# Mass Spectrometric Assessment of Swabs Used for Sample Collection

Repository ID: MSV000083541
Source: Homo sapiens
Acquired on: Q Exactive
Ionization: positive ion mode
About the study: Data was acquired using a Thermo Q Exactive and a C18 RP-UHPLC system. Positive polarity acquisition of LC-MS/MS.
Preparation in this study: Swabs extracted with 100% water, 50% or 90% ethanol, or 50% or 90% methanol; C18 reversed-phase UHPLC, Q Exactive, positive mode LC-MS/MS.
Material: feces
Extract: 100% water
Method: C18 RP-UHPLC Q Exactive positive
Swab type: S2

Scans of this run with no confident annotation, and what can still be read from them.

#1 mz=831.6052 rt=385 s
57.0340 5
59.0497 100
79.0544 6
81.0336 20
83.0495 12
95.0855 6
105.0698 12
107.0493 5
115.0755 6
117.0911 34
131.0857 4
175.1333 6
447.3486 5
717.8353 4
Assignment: Likely CC(O)COC(C)COC(C)COC(C)COC(C)COC(C)COC(C)COC(C)COC(C)COC(C)COC(C)COC(C)COC(C)COC(C)CO (C42H86O15, [M+H]+). Class: Organooxygen compounds. (p = 0.74).
Peaks:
- 57.0340 C3H5O+
- 59.0497 C3H7O+
- 79.0544 C6H7+
- 81.0336 C5H5O+
- 83.0495 C5H7O+
- 95.0855 C7H11+
- 105.0698 C8H9+
- 107.0493 C7H7O+
- 115.0755 C6H11O2+
- 117.0911 C6H13O2+
- 131.0857 C10H11+
- 175.1333 C9H19O3+
- 447.3486 C28H47O4+
Chance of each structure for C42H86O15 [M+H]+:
- CC(O)COC(C)COC(C)COC(C)COC(C)COC(C)COC(C)COC(C)COC(C)COC(C)COC(C)COC(C)COC(C)COC(C)CO (74%)
- other (26%)

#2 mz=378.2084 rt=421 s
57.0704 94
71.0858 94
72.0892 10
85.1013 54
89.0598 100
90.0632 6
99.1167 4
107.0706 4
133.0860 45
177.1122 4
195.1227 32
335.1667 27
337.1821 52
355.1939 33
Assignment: By mass alone: 133.0860 C6H13O3+, 89.0598 C4H9O2+, 85.1013 C6H13+, 71.0858 C5H11+, 57.0704 C4H9+. Commonly read as 133.0860 (polyethylene glycol unit), 89.0598 (polyethylene glycol unit), though other structures fit.

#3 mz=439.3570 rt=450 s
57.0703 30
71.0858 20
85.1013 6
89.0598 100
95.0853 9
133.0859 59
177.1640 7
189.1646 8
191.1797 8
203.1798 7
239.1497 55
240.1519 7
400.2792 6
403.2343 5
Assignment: Best ion formula, uncertain: C30H47O2+. This scan alone may not settle the call. (p = 0.52).
Peaks:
- 57.0703 C4H9+
- 71.0858 C5H11+
- 85.1013 C6H13+
- 95.0853 C7H11+
- 177.1640 C13H21+
- 189.1646 C14H21+
- 191.1797 C14H23+
- 203.1798 C15H23+

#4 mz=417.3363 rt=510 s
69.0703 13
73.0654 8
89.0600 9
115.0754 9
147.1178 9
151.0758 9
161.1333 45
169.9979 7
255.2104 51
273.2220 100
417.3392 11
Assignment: Likely Tigogenin, CC1CCC2(OC1)OC1CC3C4CCC5CC(O)CCC5(C)C4CCC3(C)C1C2C (C27H44O3, [M+H]+). Class: Prenol lipids. (p = 0.82).
Peaks:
- 69.0703 C5H9+
- 73.0654 C4H9O+
- 115.0754 C6H11O2+
- 147.1178 C11H15+
- 151.0758 C9H11O2+
- 161.1333 C12H17+
- 255.2104 C19H27+
- 273.2220 C19H29O+
- 417.3392 C27H45O3+ precursor
Chance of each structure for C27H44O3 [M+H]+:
- Tigogenin, CC1CCC2(OC1)OC1CC3C4CCC5CC(O)CCC5(C)C4CCC3(C)C1C2C (82%)
- CC1CCC2(OC1)OC1CC3C4CCC5CCC(O)CC5(C)C4CCC3(C)C1C2C (4%)
- other (14%)
